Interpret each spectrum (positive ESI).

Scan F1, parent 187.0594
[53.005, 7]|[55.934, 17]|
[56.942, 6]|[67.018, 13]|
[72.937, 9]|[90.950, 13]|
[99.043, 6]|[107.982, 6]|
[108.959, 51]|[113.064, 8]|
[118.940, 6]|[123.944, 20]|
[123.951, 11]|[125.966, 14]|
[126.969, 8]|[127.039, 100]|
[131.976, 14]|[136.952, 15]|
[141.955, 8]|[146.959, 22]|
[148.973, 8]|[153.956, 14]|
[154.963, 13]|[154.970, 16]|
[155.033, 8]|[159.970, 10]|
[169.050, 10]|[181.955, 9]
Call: Ion formula probably C8H11O5+. Some main peaks are unassigned, so the spectrum may be mixed. Observed at 109 s.

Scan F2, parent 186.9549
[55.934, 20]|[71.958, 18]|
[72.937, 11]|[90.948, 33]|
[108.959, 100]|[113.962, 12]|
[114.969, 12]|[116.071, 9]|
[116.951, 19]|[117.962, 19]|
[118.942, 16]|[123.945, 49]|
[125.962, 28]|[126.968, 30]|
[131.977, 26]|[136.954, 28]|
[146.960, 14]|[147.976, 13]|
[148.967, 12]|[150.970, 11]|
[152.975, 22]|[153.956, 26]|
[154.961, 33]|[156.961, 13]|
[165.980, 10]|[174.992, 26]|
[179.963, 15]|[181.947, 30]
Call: Reads as inorganic or metal-containing ion. Observed at 268 s.

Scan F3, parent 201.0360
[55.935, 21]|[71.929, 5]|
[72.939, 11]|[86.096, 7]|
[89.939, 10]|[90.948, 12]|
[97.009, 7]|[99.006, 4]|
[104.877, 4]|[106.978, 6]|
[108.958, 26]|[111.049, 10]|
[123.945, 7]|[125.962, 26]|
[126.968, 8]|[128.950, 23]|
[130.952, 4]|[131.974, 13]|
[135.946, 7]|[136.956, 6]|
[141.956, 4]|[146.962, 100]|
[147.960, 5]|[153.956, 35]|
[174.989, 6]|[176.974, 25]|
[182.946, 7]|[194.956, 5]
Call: Reads as inorganic or metal-containing ion. Observed at 91 s.

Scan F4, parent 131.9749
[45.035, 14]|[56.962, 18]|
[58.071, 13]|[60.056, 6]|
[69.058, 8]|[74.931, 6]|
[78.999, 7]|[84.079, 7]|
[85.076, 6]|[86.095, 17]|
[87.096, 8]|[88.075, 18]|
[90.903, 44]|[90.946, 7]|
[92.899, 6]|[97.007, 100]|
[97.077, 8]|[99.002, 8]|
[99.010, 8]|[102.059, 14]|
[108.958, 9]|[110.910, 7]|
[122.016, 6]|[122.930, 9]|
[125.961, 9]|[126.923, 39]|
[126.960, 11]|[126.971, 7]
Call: No confident match or formula. Observed at 217 s.

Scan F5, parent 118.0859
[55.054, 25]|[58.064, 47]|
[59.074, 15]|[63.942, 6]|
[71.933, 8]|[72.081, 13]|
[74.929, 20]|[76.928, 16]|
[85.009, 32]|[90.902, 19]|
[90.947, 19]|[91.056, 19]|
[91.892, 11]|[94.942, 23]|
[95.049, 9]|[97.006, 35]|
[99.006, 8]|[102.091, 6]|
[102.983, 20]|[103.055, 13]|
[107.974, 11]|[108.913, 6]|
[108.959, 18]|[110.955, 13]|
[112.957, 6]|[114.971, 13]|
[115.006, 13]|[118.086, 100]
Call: Ion formula C5H12NO2+; adduct and structure open. Some main peaks are unassigned, so the spectrum may be mixed. Observed at 189 s.

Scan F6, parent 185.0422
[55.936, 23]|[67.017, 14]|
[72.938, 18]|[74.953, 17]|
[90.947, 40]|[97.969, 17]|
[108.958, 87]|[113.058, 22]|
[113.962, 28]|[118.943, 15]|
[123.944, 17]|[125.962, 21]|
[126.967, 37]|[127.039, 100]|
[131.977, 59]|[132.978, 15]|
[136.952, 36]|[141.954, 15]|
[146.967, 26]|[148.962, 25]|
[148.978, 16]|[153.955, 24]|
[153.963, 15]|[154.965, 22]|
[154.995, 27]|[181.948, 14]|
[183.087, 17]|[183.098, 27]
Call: Unknown. Observed at 104 s.

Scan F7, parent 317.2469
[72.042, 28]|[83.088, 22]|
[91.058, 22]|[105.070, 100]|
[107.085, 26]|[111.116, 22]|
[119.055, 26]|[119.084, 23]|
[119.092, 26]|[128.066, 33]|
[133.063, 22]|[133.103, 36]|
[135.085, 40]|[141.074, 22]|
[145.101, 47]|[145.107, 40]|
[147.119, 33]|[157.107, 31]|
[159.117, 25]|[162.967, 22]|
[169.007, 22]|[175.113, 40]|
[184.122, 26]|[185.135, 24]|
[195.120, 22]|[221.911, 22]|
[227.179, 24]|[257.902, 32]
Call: Ion formula C21H33O2+; adduct and structure open. Some main peaks are unassigned, so the spectrum may be mixed. Observed at 119 s.

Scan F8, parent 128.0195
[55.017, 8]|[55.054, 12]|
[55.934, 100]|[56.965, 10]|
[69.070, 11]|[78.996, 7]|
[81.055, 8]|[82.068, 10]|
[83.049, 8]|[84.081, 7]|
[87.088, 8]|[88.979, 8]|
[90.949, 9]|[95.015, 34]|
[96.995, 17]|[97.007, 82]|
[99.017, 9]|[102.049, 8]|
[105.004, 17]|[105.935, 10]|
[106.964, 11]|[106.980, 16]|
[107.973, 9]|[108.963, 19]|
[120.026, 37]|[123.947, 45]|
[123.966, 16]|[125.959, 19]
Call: No annotation. Observed at 97 s.

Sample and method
Species: Dictyotales
Acquired on: UHPLC-ESI-MS qTof
Preparation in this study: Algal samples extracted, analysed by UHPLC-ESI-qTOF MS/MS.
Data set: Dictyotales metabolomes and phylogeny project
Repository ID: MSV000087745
